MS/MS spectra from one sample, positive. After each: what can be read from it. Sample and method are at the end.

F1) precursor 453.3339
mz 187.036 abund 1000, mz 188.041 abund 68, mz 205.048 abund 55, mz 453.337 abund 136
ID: Best ion formula, uncertain: C28H46NaO3+. RT 10.7 min.
Chance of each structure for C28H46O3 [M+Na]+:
- Cc1c(O)cc2c(c1C=O)OC(C)(CCCC(C)CCCC(C)CCCC(C)C)CC2 11%
- Cc1cc(O)c(C=O)c2c1OC(C)(CCCC(C)CCCC(C)CCCC(C)C)CC2 10%
- CC(=O)c1c(O)ccc2c1OC(C)(CCCC(C)CCCC(C)CCCC(C)C)CC2 6%
- CC(=O)c1cc2c(cc1O)OC(C)(CCCC(C)CCCC(C)CCCC(C)C)CC2 4%
- none of these 69%
Annotated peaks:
- 187.036 = C9H8NaO3+

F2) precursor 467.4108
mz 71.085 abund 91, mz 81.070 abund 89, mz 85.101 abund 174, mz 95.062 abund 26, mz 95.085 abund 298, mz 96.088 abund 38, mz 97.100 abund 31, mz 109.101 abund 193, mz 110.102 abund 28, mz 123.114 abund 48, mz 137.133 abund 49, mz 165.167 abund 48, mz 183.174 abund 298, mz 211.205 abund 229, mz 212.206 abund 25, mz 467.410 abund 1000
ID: Ranked ion formulas (unconfirmed): C29H55O4+ (score 0.85, explains 75%). Top candidate: [M+H]+ of C29H54O4. Under C29H55O4+: fragment formulas: 211.205 C14H27O+, 183.174 C12H23O+, 137.133 C10H17+, 109.101 C8H13+, 97.100 C7H13+, 95.085 C7H11+, 85.101 C6H13+, 81.070 C6H9+, 71.085 C5H11+. RT 10.8 min.

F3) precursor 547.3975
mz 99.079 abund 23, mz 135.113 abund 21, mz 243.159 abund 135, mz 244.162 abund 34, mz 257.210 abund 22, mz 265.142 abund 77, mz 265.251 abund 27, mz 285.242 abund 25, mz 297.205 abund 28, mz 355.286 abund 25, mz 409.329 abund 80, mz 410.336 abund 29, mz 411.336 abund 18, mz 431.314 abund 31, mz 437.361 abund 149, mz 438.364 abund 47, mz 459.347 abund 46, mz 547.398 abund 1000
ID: Best ion formula, uncertain: C31H56NaO6+. RT 10.9 min.
Annotated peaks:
- 243.159 = C13H23O4+
- 257.210 = C15H29O3+
- 265.142 = C15H21O4+
- 265.251 = C18H33O+
- 285.242 = C17H33O3+
- 297.205 = C17H29O4+
- 437.361 = C27H49O4+
- 459.347 = C29H47O4+
- 547.398 = C31H56NaO6+ precursor

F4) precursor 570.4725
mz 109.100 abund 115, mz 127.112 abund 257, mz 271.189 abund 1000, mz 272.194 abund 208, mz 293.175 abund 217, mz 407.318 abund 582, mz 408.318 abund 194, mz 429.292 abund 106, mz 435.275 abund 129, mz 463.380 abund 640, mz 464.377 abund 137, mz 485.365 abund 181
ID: Best ion formula, uncertain: C33H64NO6+. RT 10.9 min.

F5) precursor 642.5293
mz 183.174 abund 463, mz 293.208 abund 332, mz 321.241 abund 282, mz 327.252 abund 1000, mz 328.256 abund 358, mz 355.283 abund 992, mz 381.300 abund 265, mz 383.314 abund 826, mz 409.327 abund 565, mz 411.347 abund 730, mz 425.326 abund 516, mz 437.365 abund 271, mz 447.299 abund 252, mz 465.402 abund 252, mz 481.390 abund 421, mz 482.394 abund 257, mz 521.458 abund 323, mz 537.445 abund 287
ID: Best ion formula, uncertain: C37H72NO7+. RT 11.1 min.
Annotated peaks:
- 183.174 = C12H23O+
- 293.208 = C18H29O3+
- 321.241 = C20H33O3+
- 327.252 = C19H35O4+
- 355.283 = C21H39O4+
- 381.300 = C23H41O4+
- 383.314 = C23H43O4+
- 409.327 = C25H45O4+
- 411.347 = C25H47O4+
- 425.326 = C25H45O5+
- 521.458 = C36H59NO+•

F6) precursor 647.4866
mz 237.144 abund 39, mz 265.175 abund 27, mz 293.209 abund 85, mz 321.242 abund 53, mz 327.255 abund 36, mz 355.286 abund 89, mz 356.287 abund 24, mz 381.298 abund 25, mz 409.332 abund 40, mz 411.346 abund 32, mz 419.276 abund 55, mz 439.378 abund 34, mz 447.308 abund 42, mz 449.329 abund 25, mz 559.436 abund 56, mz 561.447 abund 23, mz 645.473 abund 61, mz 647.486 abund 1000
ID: Best ion formula, uncertain: C37H68NaO7+. A better scan would help confirm this. RT 11.1 min.
Annotated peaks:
- 237.144 = C12H22NaO3+
- 265.175 = C14H26NaO3+
- 321.242 = C20H33O3+
- 411.346 = C25H47O4+
- 419.276 = C23H40NaO5+
- 439.378 = C27H51O4+
- 447.308 = C25H44NaO5+
- 559.436 = C35H59O5+
- 647.486 = C37H68NaO7+ precursor

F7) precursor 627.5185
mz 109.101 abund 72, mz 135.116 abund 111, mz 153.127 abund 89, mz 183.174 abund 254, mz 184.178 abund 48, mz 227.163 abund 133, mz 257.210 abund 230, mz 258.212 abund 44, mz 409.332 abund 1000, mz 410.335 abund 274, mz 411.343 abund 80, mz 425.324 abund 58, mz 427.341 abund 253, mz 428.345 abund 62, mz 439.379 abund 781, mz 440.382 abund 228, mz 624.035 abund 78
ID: Best ion formula, uncertain: C37H71O7+. RT 11.2 min.
Annotated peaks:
- 109.101 = C8H13+
- 135.116 = C10H15+
- 153.127 = C10H17O+
- 183.174 = C12H23O+
- 227.163 = C13H23O3+
- 257.210 = C15H29O3+
- 409.332 = C25H45O4+
- 411.343 = C25H47O4+
- 425.324 = C25H45O5+
- 427.341 = C25H47O5+

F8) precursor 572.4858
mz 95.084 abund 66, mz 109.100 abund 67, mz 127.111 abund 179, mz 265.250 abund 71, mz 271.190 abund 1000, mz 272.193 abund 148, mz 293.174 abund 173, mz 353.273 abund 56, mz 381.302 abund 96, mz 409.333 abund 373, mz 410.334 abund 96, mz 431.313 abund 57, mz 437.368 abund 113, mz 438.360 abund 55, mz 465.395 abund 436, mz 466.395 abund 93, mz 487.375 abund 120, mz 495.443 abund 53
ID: Best ion formula, uncertain: C33H66NO6+. RT 11.3 min.
Annotated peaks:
- 95.084 = C7H11+
- 109.100 = C8H13+
- 127.111 = C8H15O+
- 265.250 = C18H33O+
- 271.190 = C15H27O4+
- 293.174 = C17H25O4+

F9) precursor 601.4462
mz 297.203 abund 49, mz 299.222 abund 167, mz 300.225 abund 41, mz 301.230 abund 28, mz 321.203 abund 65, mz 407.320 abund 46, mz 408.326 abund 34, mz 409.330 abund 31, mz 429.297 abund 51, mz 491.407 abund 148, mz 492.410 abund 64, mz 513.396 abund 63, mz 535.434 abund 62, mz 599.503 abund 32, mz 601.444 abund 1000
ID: The ion is C35H62NaO6+. Likely class: Glycerolipids. RT 11.4 min.
Annotated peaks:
- 409.330 = C25H45O4+
- 429.297 = C25H42NaO4+
- 601.444 = C35H62NaO6+ precursor

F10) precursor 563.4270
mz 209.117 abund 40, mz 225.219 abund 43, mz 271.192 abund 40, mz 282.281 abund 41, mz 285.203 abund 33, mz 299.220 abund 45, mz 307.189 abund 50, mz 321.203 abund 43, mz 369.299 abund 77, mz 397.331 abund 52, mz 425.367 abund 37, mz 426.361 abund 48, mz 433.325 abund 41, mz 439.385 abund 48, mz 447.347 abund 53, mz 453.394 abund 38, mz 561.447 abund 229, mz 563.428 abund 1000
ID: The ion is C32H60NaO6+. A better scan would help confirm this. RT 11.5 min.

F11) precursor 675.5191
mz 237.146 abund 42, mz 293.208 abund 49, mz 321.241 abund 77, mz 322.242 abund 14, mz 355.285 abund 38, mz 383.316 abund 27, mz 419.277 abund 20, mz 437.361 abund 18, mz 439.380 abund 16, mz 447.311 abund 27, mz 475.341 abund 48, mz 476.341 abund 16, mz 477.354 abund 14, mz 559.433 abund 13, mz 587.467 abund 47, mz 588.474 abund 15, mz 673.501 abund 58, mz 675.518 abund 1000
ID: Best ion formula, uncertain: C39H72NaO7+. RT 11.6 min.
Annotated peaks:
- 321.241 = C20H33O3+
- 355.285 = C21H39O4+
- 419.277 = C23H40NaO5+
- 437.361 = C27H49O4+
- 559.433 = C33H60NaO5+
- 587.467 = C37H63O5+
- 588.474 = C37H64O5+•
- 675.518 = C39H72NaO7+ precursor

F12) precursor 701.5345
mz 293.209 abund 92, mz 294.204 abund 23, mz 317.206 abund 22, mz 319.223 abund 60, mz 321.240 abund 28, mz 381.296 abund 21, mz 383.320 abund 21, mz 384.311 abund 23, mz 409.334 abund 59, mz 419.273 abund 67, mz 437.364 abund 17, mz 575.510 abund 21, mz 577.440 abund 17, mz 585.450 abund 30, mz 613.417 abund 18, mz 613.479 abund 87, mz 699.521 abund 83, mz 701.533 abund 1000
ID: Best ion formula, uncertain: C41H74NaO7+. RT 11.6 min.
Annotated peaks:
- 293.209 = C18H29O3+
- 317.206 = C18H30NaO3+
- 419.273 = C23H40NaO5+
- 575.510 = C39H68NaO+
- 585.450 = C35H62NaO5+
- 701.533 = C41H74NaO7+ precursor

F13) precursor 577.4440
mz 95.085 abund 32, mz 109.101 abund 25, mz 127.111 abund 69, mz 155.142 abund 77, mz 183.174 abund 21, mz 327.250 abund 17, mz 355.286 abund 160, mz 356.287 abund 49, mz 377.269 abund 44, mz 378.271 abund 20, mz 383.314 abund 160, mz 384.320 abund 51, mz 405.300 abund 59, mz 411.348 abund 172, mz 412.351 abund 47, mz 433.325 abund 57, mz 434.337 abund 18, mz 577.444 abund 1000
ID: The ion is C33H62NaO6+. RT 11.7 min.

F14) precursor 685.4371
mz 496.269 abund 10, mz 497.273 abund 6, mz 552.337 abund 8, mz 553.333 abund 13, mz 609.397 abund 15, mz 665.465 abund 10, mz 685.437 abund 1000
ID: Best ion formula, uncertain: C42H63NaO4P+. This ion alone may not settle the call. RT 11.8 min.

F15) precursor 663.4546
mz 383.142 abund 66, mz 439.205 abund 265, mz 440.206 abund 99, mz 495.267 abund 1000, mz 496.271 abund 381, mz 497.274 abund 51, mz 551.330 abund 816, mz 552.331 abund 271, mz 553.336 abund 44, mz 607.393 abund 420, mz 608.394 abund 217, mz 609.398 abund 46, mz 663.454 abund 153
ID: The ion is C42H64O4P+. A better scan would help confirm this. RT 11.8 min.

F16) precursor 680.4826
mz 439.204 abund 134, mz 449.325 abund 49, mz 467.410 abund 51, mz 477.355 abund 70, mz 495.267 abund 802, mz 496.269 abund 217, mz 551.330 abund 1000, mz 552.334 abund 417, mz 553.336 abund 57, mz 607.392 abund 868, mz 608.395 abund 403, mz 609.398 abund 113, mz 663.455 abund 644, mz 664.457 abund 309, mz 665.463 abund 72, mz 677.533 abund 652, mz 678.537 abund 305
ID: Best ion formula, uncertain: C42H67NO4P+. A better scan would help confirm this. RT 11.8 min.

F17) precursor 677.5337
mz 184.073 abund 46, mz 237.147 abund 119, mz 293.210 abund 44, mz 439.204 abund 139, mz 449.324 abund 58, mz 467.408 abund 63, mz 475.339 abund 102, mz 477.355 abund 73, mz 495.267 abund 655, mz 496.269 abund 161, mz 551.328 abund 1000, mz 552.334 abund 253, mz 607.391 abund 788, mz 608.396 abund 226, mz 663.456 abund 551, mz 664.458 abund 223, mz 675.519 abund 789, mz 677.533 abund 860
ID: Best ion formula, uncertain: C39H74NaO7+. Much of the strong signal is not assigned to this ion. RT 11.8 min.

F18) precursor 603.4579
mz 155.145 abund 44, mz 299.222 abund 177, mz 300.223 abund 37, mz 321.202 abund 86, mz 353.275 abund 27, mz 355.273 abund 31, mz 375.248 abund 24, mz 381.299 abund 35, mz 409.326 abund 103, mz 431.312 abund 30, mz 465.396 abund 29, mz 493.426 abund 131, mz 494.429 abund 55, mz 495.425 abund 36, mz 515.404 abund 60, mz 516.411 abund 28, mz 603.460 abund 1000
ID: Best ion formula, uncertain: C35H64NaO6+. RT 11.8 min.
Annotated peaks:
- 299.222 = C17H31O4+
- 321.202 = C17H30NaO4+
- 375.248 = C21H36NaO4+
- 381.299 = C23H41O4+
- 409.326 = C23H46NaO4+
- 431.312 = C25H44NaO4+
- 493.426 = C31H57O4+
- 603.460 = C35H64NaO6+ precursor

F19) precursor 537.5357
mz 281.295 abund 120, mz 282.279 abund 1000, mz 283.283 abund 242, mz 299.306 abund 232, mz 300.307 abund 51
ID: Tentatively N-[2-(hexadecanoylamino)ethyl]hexadecanamide, CCCCCCCCCCCCCCCC(=O)NCCNC(=O)CCCCCCCCCCCCCCC or a related isomer (C34H68N2O2, [M+H]+). Likely class: Fatty Acyls. RT 12.0 min.
Chance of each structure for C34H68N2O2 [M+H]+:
- N-[2-(hexadecanoylamino)ethyl]hexadecanamide, CCCCCCCCCCCCCCCC(=O)NCCNC(=O)CCCCCCCCCCCCCCC 68%
- none of these 32%
Annotated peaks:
- 281.295 = C18H37N2+
- 282.279 = C18H36NO+
- 299.306 = C18H39N2O+

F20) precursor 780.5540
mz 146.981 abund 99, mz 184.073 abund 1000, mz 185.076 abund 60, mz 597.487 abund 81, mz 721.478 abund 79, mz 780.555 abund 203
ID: Best ion formula, uncertain: C42H80NNaO8P+. Likely class: Glycerophospholipids. RT 12.9 min.
Annotated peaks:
- 146.981 = C2H5NaO4P+
- 597.487 = C39H65O4+
- 721.478 = C39H71NaO8P+
- 780.555 = C42H80NNaO8P+ precursor

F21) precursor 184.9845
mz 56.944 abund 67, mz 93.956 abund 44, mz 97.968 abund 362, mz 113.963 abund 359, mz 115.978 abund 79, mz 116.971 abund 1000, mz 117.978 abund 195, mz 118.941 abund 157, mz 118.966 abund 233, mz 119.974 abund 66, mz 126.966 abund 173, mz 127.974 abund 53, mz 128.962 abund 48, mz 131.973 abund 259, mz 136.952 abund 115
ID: Reads as inorganic or metal-containing ion. RT 13.3 min.

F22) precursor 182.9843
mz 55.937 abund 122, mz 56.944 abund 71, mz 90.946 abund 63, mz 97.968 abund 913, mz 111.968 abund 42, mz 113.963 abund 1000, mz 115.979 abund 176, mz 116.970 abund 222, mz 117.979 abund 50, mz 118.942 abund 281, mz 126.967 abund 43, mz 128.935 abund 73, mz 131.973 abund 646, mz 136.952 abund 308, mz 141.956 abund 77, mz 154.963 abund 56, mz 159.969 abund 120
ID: Reads as inorganic or metal-containing ion. RT 13.3 min.

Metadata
Source given for the study: food metagenome
Acquired on: maXis
This injection: setting: solid material, frozen; extract: ethanol-water (19:1); method: C18 reverse phase UHPLC, ESI positive, Bruker maXis impact HD; material: Chocolate_white; food category: food_source_plant
Study: GFOP - Food - Beverage - Data set 1
Keywords: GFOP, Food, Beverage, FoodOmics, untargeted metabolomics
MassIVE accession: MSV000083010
